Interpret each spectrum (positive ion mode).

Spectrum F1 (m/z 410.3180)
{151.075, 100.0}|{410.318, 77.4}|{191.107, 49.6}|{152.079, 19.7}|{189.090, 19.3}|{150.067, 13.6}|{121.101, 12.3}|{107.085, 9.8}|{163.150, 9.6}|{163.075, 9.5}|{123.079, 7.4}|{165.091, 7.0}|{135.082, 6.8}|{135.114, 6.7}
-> Fragments with one fitting formula: 121.101 C9H13+, 107.085 C8H11+. It comes off at 11.3 min.

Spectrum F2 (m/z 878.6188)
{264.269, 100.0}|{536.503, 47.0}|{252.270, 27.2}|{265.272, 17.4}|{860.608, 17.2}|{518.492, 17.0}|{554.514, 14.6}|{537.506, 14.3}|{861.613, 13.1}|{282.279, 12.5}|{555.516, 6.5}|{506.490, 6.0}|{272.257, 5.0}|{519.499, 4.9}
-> A weak lead: Hex2Cer 34:1;O3, C46H87NO14, [M+H]+. Confidence 0.88. It comes off at 11.4 min.
Peak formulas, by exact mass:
m/z 252.270 C17H34N+
m/z 264.269 C18H34N+
m/z 272.257 C16H34NO2+
m/z 282.279 C18H36NO+
m/z 506.490 C33H64NO2+
m/z 518.492 C34H64NO2+
m/z 536.503 C34H66NO3+
m/z 554.514 C34H68NO4+
m/z 860.608 C46H86NO13+
m/z 861.613 C46H87NO13+•

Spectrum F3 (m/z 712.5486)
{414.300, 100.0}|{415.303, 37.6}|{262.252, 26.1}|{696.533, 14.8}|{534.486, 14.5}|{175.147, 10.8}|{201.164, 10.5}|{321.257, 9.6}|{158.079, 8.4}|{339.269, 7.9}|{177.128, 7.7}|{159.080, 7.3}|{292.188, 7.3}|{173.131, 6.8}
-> C44H74NO6+; most likely C44H73NO6 as [M+H]+. No structure assigned. Confidence 0.78. It comes off at 11.4 min.
Ranked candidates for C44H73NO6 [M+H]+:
CCCCCC=CCC=CCCCCCCCC(=O)OC1CCC2(C)C(CCC3C2CC(O)C2(C)C(C(C)CCC(=O)NCC(=O)O)CCC32)C1 (0.24)
CCCCCC=CCC=CCCCCCCCC(=O)OC1CCC2(C)C(C1)CC(O)C1C2CCC2(C)C(C(C)CCC(=O)NCC(=O)O)CCC12 (in silico) (0.11)
not listed (0.65)
Peak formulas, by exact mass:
m/z 159.080 C11H11O+
m/z 173.131 C13H17+
m/z 175.147 C13H19+
m/z 177.128 C12H17O+
m/z 201.164 C15H21+
m/z 262.252 C18H32N+
m/z 321.257 C24H33+
m/z 339.269 C24H35O+
m/z 414.300 C26H40NO3+
m/z 534.486 C34H64NO3+
m/z 696.533 C44H72O6+•

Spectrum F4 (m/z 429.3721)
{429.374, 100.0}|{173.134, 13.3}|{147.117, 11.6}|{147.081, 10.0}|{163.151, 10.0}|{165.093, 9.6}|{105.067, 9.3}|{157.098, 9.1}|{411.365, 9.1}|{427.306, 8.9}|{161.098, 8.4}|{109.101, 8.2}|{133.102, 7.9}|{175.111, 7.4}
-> Composition C29H49O2+; not identified further. It comes off at 11.4 min.

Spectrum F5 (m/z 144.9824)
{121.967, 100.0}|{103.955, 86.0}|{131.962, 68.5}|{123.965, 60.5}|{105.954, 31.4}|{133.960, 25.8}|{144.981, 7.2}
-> Reads as inorganic or metal-containing ion. Confidence 0.80. It comes off at 11.5 min.

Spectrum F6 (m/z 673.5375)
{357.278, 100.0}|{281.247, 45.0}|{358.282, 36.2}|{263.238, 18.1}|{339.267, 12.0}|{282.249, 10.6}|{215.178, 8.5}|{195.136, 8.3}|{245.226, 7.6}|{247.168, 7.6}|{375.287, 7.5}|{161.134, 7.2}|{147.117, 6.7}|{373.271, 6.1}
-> [M+H]+ of C42H72O6; probably CCCCCCCCC=CCCCCCCCC(=O)OC1CCC2(C)C(C1)CC(O)C1C2CC(O)C2(C)C(C(C)CCC(=O)O)CCC12 or a near isomer. Confidence 0.76. It comes off at 11.6 min.
Peak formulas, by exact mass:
m/z 147.117 C11H15+
m/z 215.178 C16H23+
m/z 245.226 C18H29+
m/z 247.168 C16H23O2+
m/z 263.238 C18H31O+
m/z 281.247 C18H33O2+
m/z 339.267 C24H35O+
m/z 357.278 C24H37O2+
m/z 373.271 C24H37O3+
m/z 375.287 C24H39O3+

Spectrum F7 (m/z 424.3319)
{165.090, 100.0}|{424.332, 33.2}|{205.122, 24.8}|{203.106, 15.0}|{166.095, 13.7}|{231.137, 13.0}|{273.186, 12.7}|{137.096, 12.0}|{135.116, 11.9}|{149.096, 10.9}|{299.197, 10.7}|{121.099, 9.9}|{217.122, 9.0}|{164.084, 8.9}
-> Fragments with one fitting formula: 135.116 C10H15+. Ranked ion formulas (unconfirmed): C27H42N3O+, score 0.16. It comes off at 11.7 min.

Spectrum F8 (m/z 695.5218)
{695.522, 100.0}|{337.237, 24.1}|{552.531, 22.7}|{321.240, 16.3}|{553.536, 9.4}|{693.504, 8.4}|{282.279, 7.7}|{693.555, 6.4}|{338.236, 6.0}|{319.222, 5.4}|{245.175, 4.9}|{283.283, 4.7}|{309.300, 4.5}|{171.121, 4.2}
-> Tentative composition C42H72NaO6+. A better scan would help confirm this. It comes off at 11.7 min.

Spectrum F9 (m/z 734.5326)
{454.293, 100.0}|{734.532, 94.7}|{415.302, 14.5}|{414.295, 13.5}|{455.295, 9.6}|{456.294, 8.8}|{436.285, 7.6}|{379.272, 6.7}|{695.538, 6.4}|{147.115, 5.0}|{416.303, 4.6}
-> Tentatively CCCCCC=CCC=CCCCCCCCC(=O)OC1CCC2(C)C(CCC3C2CC(O)C2(C)C(C(C)CCC(=O)NCC(=O)O)CCC32)C1 or a related isomer (C44H73NO6, [M+Na]+). Confidence 0.66. It comes off at 11.9 min.
Ranked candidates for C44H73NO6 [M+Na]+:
CCCCCC=CCC=CCCCCCCCC(=O)OC1CCC2(C)C(CCC3C2CC(O)C2(C)C(C(C)CCC(=O)NCC(=O)O)CCC32)C1 (0.66)
CCCCCC=CCC=CCCCCCCCC(=O)OC1CC2C(CCC3CC(O)CCC32C)C2CCC(C(C)CCC(=O)NCC(=O)O)C12C (in silico) (0.04)
not listed (0.30)
Peak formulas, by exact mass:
m/z 415.302 C21H44NaO6+
m/z 436.285 C28H38NO3+
m/z 734.532 precursor

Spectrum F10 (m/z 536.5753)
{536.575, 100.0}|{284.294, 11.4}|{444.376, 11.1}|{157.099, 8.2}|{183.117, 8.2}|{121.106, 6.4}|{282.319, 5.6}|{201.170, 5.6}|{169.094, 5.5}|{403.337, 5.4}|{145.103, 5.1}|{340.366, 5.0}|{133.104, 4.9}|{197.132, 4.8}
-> Tentative composition C36H74NO+. A better scan would help confirm this. It comes off at 12.0 min.

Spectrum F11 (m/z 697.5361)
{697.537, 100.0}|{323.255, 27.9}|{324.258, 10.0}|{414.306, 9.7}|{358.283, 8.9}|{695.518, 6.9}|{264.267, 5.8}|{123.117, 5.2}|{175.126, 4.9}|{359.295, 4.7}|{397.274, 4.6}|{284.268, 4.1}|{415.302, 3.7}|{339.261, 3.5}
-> Tentative composition C42H74NaO6+. Confidence 0.54. It comes off at 12.1 min.
Ranked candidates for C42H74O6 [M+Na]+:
CCCCCCC(O)CCCCCCCCCCC(=O)OC1CCC2(C)C(CCC3C2CC(O)C2(C)C(C(C)CCC(=O)O)CCC32)C1 (in silico) (0.11)
not listed (0.89)
Peak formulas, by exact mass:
m/z 123.117 C9H15+
m/z 323.255 C18H36NaO3+
m/z 359.295 C24H39O2+
m/z 415.302 C21H44NaO6+
m/z 697.537 precursor

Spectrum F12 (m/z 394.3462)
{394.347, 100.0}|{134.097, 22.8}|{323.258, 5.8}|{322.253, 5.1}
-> Likely DODPA, CC(C)(C)CC(C)(C)c1ccc(Nc2ccc(C(C)(C)CC(C)(C)C)cc2)cc1 (C28H43N, [M+H]+). Confidence 0.71. It comes off at 12.1 min.
Ranked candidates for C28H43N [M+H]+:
DODPA, CC(C)(C)CC(C)(C)c1ccc(Nc2ccc(C(C)(C)CC(C)(C)C)cc2)cc1 (0.71)
CCCCCC(C)(C)c1ccc(Nc2ccc(C(C)(C)CCCCC)cc2)cc1 (0.12)
CCC(C)(C)C(C)(C)c1ccc(Nc2ccc(C(C)(C)C(C)(C)CC)cc2)cc1 (0.04)
not listed (0.13)
Peak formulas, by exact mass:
m/z 134.097 C9H12N+
m/z 322.253 C23H32N+ (piece *C(C)(C)c1ccc(Nc2ccc(C(C)(C)CC(C)(C)C)cc2)cc1)
m/z 394.347 precursor

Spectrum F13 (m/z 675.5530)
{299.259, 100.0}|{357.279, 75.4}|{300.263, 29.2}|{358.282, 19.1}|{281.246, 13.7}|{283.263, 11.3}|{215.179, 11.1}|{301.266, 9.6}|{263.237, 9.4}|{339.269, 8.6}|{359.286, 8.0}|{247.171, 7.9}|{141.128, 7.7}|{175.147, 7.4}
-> C42H75O6+; most likely C42H74O6 as [M+H]+. No structure assigned. A better scan would help confirm this. Confidence 0.81. It comes off at 12.1 min.
Ranked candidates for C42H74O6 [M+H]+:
CCCCCCC(O)CCCCCCCCCCC(=O)OC1CCC2(C)C(CCC3C2CC(O)C2(C)C(C(C)CCC(=O)O)CCC32)C1 (in silico) (0.07)
CCCCCCC(O)CCCCCCCCCCC(=O)OC1CCC2(C)C(C1)CC(O)C1C2CCC2(C)C(C(C)CCC(=O)O)CCC12 (in silico) (0.05)
not listed (0.88)
Peak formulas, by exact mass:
m/z 141.128 C9H17O+
m/z 175.147 C13H19+
m/z 215.179 C16H23+
m/z 247.171 C16H23O2+
m/z 263.237 C18H31O+
m/z 281.246 C18H33O2+
m/z 283.263 C18H35O2+
m/z 299.259 C18H35O3+
m/z 339.269 C24H35O+
m/z 357.279 C24H37O2+

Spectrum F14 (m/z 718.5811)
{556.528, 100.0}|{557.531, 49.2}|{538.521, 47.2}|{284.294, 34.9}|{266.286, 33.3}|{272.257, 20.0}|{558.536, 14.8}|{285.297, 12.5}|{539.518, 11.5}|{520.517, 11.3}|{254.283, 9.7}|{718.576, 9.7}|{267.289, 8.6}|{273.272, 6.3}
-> A weak lead: HexCer 34:0;O3, C40H79NO9, [M+H]+. Confidence 0.57. It comes off at 12.3 min.
Peak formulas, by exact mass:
m/z 254.283 C17H36N+
m/z 266.286 C18H36N+
m/z 272.257 C16H34NO2+
m/z 284.294 C18H38NO+
m/z 538.521 C34H68NO3+
m/z 539.518 C38H67O+
m/z 556.528 C34H70NO4+
m/z 718.576 precursor

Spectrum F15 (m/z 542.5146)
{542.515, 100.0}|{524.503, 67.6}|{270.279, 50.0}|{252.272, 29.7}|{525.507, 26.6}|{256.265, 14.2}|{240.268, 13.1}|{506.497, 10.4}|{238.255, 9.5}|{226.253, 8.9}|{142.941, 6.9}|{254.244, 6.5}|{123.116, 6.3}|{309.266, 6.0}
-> C33H68NO4+; most likely C33H67NO4 as [M+H]+. No structure assigned. Likely class: Sphingolipids. A better scan would help confirm this. Confidence 0.93. It comes off at 12.3 min.
Peak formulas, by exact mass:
m/z 123.116 C9H15+
m/z 226.253 C15H32N+
m/z 240.268 C16H34N+
m/z 256.265 C16H34NO+
m/z 270.279 C17H36NO+
m/z 524.503 C33H66NO3+
m/z 542.515 precursor

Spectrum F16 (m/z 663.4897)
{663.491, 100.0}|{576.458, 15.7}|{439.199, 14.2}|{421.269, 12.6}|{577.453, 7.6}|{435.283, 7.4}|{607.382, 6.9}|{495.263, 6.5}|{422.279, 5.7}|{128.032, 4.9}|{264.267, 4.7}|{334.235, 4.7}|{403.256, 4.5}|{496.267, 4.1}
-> Tentatively Topostin D (D640), CCCCCCCCCCCCCC(CC(=O)NCC(=O)NC(CO)C(=O)O)OC(=O)CCCCCCCCCCCC(C)C or a related isomer (C36H68N2O7, [M+Na]+). A better scan would help confirm this. Confidence 0.52. It comes off at 12.4 min.
Ranked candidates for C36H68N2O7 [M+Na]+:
CC(C)CCCCCCCCCCCC(=O)OC(CCCCCCCCCCC(C)C)CC(=O)NCC(=O)NC(CO)C(=O)O (0.30)
Topostin D (D640), CCCCCCCCCCCCCC(CC(=O)NCC(=O)NC(CO)C(=O)O)OC(=O)CCCCCCCCCCCC(C)C (0.10)
NAGlySer 15:0/16:0, CCCCCCCCCCCCCCC(=O)OC(CCCCCCCC)CCCCCCC(=O)NCC(=O)NC(CO)C(=O)O (0.04)
CC(C)CCCCCCCCCCCC(CC(=O)NCC(=O)NC(CO)C(=O)O)OC(=O)CCCCCCCCCCC(C)C (in silico) (0.03)
not listed (0.53)
Peak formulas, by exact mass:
m/z 128.032 C3H7NNaO3+
m/z 334.235 C18H33NNaO3+
m/z 403.256 C21H36N2NaO4+
m/z 421.269 C21H38N2NaO5+
m/z 435.283 C22H40N2NaO5+
m/z 663.491 precursor

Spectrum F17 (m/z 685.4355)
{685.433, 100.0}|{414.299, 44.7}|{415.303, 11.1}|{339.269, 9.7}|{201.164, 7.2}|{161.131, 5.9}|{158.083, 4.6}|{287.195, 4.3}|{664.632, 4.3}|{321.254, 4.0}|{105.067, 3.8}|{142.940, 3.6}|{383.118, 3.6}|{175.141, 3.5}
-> Likely Tris(2,4-di-tert-butylphenyl)phosphate, CC(C)(C)c1ccc(OP(=O)(Oc2ccc(C(C)(C)C)cc2C(C)(C)C)Oc2ccc(C(C)(C)C)cc2C(C)(C)C)c(C(C)(C)C)c1 (C42H63O4P, [M+Na]+). This ion alone may not settle the call. Confidence 0.78. It comes off at 12.4 min.
Peak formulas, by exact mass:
m/z 161.131 C12H17+
m/z 201.164 C15H21+
m/z 339.269 C24H35O+
m/z 685.433 precursor

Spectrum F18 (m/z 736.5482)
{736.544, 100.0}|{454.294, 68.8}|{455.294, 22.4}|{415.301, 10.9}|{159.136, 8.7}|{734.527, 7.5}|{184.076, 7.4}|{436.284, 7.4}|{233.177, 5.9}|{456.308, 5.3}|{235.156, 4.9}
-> C44H75NNaO6+; most likely C44H75NO6 as [M+Na]+. No structure assigned. Confidence 0.73. It comes off at 12.4 min.
Peak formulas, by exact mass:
m/z 184.076 C12H10NO+
m/z 415.301 C21H44NaO6+
m/z 436.284 C26H39NNaO3+
m/z 736.544 precursor

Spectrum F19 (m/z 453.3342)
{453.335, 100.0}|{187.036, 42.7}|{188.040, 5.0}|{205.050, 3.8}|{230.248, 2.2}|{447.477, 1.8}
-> Tentative composition C28H46NaO3+. Confidence 0.58. It comes off at 12.4 min.
Ranked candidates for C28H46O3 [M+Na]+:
Cc1c(O)cc2c(c1C=O)OC(C)(CCCC(C)CCCC(C)CCCC(C)C)CC2 (0.11)
Cc1cc(O)c(C=O)c2c1OC(C)(CCCC(C)CCCC(C)CCCC(C)C)CC2 (0.10)
CC(=O)c1c(O)ccc2c1OC(C)(CCCC(C)CCCC(C)CCCC(C)C)CC2 (0.06)
CC(=O)c1cc2c(cc1O)OC(C)(CCCC(C)CCCC(C)CCCC(C)C)CC2 (0.04)
not listed (0.69)
Peak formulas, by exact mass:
m/z 187.036 C9H8NaO3+
m/z 453.335 precursor

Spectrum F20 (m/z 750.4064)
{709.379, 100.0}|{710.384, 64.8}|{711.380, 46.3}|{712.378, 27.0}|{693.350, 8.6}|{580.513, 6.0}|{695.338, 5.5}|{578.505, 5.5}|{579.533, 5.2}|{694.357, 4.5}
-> Ranked ion formulas (unconfirmed): C39H60NO13+, score 0.17. It comes off at 12.6 min.

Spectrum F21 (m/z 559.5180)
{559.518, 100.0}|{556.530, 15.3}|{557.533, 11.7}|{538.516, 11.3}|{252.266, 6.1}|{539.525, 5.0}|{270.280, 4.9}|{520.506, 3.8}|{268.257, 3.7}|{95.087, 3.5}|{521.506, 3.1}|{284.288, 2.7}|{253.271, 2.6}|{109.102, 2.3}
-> Reads as inorganic or metal-containing ion. Confidence 0.80. It comes off at 12.7 min.

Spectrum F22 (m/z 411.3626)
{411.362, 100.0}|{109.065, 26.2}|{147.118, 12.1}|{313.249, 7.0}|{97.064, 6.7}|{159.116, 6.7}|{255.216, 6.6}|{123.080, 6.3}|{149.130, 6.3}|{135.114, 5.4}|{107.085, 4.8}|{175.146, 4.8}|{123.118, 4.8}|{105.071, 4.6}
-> Tentative composition C29H47O+. Confidence 0.81. It comes off at 12.7 min.
Ranked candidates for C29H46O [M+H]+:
CC=C(CCC(C)C1CCC2C3CCC4=CC(=O)CCC4(C)C3CCC12C)C(C)C (0.10)
CC(C)=C(C)CCC(C)C1CCC2C3C(C)CC4=CC(=O)CCC4(C)C3CCC12C (0.07)
C=C(CCC(C)C1CCC2C3CCC4=CC(=O)CCC4(C)C3CCC12C)C(C)(C)C (0.07)
C=C(CCC(C)C1CCC2C3CCC4=CC(=O)CCC4(C)C3CCC12C)C(C)CC (0.05)
C=C(C)C(C)(C)CCC(C)C1CCC2C3CCC4=CC(=O)CCC4(C)C3CCC12C (0.05)
not listed (0.66)
Peak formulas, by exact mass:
m/z 97.064 C6H9O+
m/z 107.085 C8H11+
m/z 109.065 C7H9O+
m/z 123.080 C8H11O+
m/z 123.118 C9H15+
m/z 147.118 C11H15+
m/z 159.116 C12H15+
m/z 411.362 precursor

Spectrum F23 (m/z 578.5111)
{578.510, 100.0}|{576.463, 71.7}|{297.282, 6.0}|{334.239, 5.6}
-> Composition C34H69NNaO4+; not identified further. This ion alone may not settle the call. It comes off at 12.9 min.

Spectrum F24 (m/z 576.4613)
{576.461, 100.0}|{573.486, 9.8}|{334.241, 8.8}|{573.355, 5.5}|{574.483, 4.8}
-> Composition C33H63NNaO5+; not identified further. This ion alone may not settle the call. It comes off at 13.1 min.

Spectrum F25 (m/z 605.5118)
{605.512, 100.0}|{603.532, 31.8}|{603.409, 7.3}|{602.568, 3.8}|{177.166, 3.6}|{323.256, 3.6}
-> Composition C36H70NaO5+; not identified further. This ion alone may not settle the call. It comes off at 13.1 min.

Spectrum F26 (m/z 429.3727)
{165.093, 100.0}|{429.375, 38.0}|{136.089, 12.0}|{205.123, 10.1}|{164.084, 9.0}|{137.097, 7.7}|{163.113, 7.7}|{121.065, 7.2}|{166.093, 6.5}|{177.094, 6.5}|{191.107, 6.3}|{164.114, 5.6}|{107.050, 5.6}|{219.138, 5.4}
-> Composition C29H49O2+; not identified further. It comes off at 13.1 min.

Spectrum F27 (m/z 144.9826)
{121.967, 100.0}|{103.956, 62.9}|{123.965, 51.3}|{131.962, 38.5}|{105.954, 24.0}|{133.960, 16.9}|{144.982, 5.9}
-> Reads as inorganic or metal-containing ion. Confidence 0.80. It comes off at 13.2 min.

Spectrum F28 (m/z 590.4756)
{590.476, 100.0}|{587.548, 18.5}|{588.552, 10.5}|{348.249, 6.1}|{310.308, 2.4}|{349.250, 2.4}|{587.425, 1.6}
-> Tentative composition C34H65NNaO5+. It comes off at 13.4 min.

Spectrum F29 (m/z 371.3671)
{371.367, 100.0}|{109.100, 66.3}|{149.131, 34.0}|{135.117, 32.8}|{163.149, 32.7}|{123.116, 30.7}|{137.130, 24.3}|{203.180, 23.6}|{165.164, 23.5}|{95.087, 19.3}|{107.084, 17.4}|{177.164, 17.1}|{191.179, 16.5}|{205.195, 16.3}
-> Tentative composition C27H47+. Confidence 0.80. It comes off at 13.5 min.
Peak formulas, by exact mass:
m/z 109.100 C8H13+
m/z 123.116 C9H15+
m/z 135.117 C10H15+
m/z 149.131 C11H17+
m/z 165.164 C12H21+
m/z 177.164 C13H21+
m/z 191.179 C14H23+
m/z 203.180 C15H23+
m/z 205.195 C15H25+
m/z 371.367 precursor

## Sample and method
Organism or sample type: Homo sapiens
Instrument: maXis
Study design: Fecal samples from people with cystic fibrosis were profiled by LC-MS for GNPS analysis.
Clinical group: cystic fibrosis
Material: feces
Study: CF Fecal study
